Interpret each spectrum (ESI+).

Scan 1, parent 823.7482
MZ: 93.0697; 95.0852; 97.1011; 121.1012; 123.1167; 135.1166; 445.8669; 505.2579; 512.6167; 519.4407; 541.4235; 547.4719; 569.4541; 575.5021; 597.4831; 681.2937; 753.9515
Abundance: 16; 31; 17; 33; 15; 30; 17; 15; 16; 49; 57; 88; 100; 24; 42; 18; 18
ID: Ion formula probably C50H99N2O6+. This ion alone may not settle the call. The spectrum may be mixed. It comes off at 688 s. Collision energy 35.

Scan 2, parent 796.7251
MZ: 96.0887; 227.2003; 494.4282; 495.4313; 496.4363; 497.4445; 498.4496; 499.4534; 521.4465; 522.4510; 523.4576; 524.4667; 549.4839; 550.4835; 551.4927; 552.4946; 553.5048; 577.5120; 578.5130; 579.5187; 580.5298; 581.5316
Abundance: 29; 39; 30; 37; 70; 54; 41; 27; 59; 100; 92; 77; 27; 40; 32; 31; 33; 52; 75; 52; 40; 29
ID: No confident formula. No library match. It comes off at 692 s. Collision energy 35.

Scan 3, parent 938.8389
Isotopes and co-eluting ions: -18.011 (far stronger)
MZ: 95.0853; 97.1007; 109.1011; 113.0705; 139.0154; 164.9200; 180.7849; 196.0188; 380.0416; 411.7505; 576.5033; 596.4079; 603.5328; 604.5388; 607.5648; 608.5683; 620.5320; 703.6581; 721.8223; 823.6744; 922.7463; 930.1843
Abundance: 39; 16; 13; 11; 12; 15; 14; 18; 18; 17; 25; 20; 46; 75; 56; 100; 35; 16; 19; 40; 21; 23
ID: Small ions: 113.0705 C5H9N2O+, 109.1011 C8H13+, 97.1007 C7H13+, 95.0853 C7H11+. No confident formula. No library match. It comes off at 693 s. Collision energy 35.

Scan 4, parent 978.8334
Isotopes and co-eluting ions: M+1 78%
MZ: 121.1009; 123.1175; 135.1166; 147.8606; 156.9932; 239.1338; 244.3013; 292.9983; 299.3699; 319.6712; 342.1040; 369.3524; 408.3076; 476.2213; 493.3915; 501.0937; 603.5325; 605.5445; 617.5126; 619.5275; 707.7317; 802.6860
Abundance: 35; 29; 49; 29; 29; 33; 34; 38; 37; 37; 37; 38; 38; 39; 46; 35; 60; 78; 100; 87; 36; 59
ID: Small ions: 135.1166 C10H15+, 121.1009 C9H13+. No confident formula. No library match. It comes off at 698 s. Collision energy 35.

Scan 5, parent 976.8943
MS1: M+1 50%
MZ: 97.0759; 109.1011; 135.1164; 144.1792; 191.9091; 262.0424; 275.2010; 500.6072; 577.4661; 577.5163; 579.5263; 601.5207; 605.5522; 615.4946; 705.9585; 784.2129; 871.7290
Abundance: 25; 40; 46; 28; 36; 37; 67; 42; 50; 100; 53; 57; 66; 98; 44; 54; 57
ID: Small ions: 135.1164 C10H15+, 109.1011 C8H13+, 97.0759 C5H9N2+. No confident formula. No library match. It comes off at 703 s. Collision energy 35.

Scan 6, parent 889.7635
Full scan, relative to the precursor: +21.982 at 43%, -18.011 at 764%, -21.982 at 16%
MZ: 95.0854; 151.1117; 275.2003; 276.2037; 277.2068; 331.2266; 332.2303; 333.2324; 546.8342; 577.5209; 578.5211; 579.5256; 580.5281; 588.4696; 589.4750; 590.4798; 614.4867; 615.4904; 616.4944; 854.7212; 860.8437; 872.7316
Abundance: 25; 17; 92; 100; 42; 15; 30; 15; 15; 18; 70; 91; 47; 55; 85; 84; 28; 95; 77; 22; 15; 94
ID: Ion formula probably C59H101O5+. Much of the strong signal is not assigned to this ion. It comes off at 705 s. Collision energy 35.

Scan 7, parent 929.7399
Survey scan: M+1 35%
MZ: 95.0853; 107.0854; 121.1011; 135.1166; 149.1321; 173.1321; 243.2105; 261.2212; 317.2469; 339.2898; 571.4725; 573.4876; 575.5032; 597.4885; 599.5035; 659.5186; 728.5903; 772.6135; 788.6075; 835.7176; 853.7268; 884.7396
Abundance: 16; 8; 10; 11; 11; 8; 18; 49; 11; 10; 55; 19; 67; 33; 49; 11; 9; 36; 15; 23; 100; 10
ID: Small ions: 173.1321 C13H17+, 149.1321 C11H17+, 135.1166 C10H15+, 121.1011 C9H13+, 107.0854 C8H11+, 95.0853 C7H11+. No confident formula. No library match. It comes off at 705 s. Collision energy 35.

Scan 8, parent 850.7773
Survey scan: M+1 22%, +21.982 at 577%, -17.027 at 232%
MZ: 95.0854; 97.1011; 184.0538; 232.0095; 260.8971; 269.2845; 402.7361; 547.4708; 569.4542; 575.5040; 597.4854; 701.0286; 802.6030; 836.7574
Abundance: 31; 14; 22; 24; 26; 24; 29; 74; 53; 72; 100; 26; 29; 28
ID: Composition C53H102NO6+; not identified further. The selected precursor is its M+2 isotope peak. It comes off at 711 s. Collision energy 35.

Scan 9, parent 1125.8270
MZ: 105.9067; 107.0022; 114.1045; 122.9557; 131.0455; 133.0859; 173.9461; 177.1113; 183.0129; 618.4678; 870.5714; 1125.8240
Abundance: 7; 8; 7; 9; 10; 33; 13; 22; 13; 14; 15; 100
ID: Ion formula probably C56H118NO20+. The selected precursor is its M+1 isotope peak. It comes off at 749 s. Collision energy 35.

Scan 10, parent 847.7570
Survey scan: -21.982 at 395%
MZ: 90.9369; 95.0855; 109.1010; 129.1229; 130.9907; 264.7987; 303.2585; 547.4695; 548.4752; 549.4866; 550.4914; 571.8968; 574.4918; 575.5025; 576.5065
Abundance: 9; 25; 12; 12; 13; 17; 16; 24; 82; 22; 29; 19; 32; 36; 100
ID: Composition C53H100NO6+; not identified further. The selected precursor is its M+1 isotope peak. It comes off at 770 s. Collision energy 35.

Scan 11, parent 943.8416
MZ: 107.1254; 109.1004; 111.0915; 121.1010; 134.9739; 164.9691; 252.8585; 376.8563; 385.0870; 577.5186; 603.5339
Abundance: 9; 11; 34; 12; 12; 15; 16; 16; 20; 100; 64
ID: Ion formula probably C59H111N2O6+. This ion alone may not settle the call. Estimated probability 0.74. It comes off at 776 s. Collision energy 35.
Peak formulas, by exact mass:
m/z 109.1004 C8H13+
m/z 111.0915 C6H11N2+
m/z 121.1010 C9H13+
m/z 577.5186 C37H69O4+
m/z 603.5339 C39H71O4+

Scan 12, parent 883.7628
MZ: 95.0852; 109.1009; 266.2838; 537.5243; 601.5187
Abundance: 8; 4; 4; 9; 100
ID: Ion formula probably C55H102NaO6+. It comes off at 782 s. Collision energy 35.

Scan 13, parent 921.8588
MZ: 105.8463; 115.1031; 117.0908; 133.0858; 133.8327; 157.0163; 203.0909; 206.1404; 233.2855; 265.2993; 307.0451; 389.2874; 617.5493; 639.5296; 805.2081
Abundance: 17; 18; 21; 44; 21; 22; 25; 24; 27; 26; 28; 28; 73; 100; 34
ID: Composition C57H113N2O6+; not identified further. This ion alone may not settle the call. The spectrum may be mixed. It comes off at 790 s. Collision energy 35.

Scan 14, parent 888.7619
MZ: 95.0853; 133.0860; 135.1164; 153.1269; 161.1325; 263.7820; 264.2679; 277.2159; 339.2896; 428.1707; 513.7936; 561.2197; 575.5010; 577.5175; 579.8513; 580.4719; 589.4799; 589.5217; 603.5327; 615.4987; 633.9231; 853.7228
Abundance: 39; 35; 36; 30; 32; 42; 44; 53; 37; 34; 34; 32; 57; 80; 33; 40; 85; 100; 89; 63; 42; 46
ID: Composition C55H102NO7+; not identified further. Class: Glycerolipids. This scan alone may not settle the call. Estimated probability 0.96. The spectrum may be mixed. It comes off at 797 s. Collision energy 35.
Peak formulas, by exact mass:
m/z 95.0853 C7H11+
m/z 135.1164 C10H15+
m/z 153.1269 C10H17O+
m/z 161.1325 C12H17+
m/z 264.2679 C18H34N+
m/z 277.2159 C18H29O2+
m/z 339.2896 C21H39O3+
m/z 575.5010 C37H67O4+
m/z 577.5175 C37H69O4+
m/z 589.4799 C37H65O5+
m/z 603.5327 C39H71O4+
m/z 615.4987 C39H67O5+
m/z 853.7228 C55H97O6+

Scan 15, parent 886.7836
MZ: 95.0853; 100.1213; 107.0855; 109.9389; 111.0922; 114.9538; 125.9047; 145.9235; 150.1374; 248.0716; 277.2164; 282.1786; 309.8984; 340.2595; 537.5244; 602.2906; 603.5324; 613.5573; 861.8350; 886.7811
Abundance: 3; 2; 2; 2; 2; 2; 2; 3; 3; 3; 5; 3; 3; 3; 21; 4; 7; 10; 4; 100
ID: Ion formula probably C54H105NNaO6+. This ion alone may not settle the call. Estimated probability 0.71. The spectrum may be mixed. It comes off at 804 s. Collision energy 35.
Peak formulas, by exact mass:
m/z 95.0853 C7H11+
m/z 107.0855 C8H11+
m/z 277.2164 C18H29O2+
m/z 537.5244 C35H69O3+
m/z 886.7811 C54H105NNaO6+ (precursor)

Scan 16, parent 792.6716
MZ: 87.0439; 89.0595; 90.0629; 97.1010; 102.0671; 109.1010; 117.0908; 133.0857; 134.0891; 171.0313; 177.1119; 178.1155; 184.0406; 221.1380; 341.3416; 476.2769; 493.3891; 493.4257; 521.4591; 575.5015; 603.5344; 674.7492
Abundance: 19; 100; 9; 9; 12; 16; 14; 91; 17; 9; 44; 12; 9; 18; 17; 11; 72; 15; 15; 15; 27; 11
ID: Ion formula probably C48H90NO7+. The spectrum may be mixed. It comes off at 829 s. Collision energy 35.
Peak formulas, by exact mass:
m/z 87.0439 C4H7O2+
m/z 97.1010 C7H13+
m/z 109.1010 C8H13+
m/z 117.0908 C6H13O2+
m/z 341.3416 C22H45O2+
m/z 493.3891 C30H53O5+
m/z 493.4257 C31H57O4+
m/z 575.5015 C37H67O4+
m/z 603.5344 C39H71O4+

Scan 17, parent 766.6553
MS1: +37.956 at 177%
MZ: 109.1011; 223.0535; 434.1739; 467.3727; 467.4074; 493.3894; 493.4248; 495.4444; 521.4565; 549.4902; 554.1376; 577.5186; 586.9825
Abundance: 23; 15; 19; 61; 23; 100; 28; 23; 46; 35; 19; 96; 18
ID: Ion formula probably C46H88NO7+. It comes off at 832 s. Collision energy 35.
Peak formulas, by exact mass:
m/z 109.1011 C8H13+
m/z 467.3727 C28H51O5+
m/z 467.4074 C29H55O4+
m/z 493.3894 C30H53O5+
m/z 493.4248 C31H57O4+
m/z 521.4565 C33H61O4+
m/z 577.5186 C37H69O4+

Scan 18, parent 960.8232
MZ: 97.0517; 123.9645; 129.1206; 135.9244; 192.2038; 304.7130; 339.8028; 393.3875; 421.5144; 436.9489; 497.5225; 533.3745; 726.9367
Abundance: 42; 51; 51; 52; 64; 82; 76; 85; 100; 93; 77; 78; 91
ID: Ion formula probably C59H110NO8+. This scan alone may not settle the call. Much of the strong signal is not assigned to this ion. It comes off at 844 s. Collision energy 35.

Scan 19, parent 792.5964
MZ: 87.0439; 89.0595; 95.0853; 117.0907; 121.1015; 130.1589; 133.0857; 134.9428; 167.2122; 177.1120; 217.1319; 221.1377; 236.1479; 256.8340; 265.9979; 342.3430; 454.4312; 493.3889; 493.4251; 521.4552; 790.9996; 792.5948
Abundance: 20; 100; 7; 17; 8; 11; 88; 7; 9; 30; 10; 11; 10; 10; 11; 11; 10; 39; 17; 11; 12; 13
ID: Small ions: 133.0857 C6H13O3+, 130.1589 C8H20N+, 121.1015 C9H13+, 117.0907 C6H13O2+, 95.0853 C7H11+, 89.0595 C4H9O2+, 87.0439 C4H7O2+. Possible markers: 133.0857 (polyethylene glycol unit), 89.0595 (polyethylene glycol unit). No confident formula. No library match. The spectrum may be mixed. It comes off at 854 s. Collision energy 35.

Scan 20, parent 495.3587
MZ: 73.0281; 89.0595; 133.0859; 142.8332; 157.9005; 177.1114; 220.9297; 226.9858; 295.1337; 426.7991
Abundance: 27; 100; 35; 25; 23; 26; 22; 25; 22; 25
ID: Small ions: 133.0859 C6H13O3+, 89.0595 C4H9O2+, 73.0281 C3H5O2+. Possible markers: 133.0859 (polyethylene glycol unit), 89.0595 (polyethylene glycol unit). No confident formula. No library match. The spectrum may be mixed. It comes off at 859 s. Collision energy 35.

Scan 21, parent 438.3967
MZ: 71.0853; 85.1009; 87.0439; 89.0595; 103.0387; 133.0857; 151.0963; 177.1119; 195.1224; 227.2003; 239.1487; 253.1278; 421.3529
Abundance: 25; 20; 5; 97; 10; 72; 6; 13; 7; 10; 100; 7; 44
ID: Small ions: 151.0963 C6H15O4+, 133.0857 C6H13O3+, 103.0387 C4H7O3+, 89.0595 C4H9O2+, 85.1009 C6H13+, 71.0853 C5H11+. Possible markers: 133.0857 (polyethylene glycol unit), 89.0595 (polyethylene glycol unit). No confident formula. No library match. The spectrum may be mixed. It comes off at 865 s. Collision energy 35.

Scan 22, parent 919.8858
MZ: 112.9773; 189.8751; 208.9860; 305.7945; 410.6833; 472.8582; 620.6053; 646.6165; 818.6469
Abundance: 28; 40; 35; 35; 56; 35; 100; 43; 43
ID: Ion formula probably C59H116NO5+. The selected precursor is its M+1 isotope peak. It comes off at 872 s. Collision energy 35.

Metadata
Source: Homo sapiens
Mass spectrometer: Obitrap ID-X Tribrid
Study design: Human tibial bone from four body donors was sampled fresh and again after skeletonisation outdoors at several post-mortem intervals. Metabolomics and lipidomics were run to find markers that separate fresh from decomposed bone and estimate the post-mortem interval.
Sample: time: 2-10 days (fresh, pre-placement); clinical group: deceased body donor; material: tibial bone; decomposition stage: Fresh; method: reversed-phase C18, positive ESI, lipidomics
Study: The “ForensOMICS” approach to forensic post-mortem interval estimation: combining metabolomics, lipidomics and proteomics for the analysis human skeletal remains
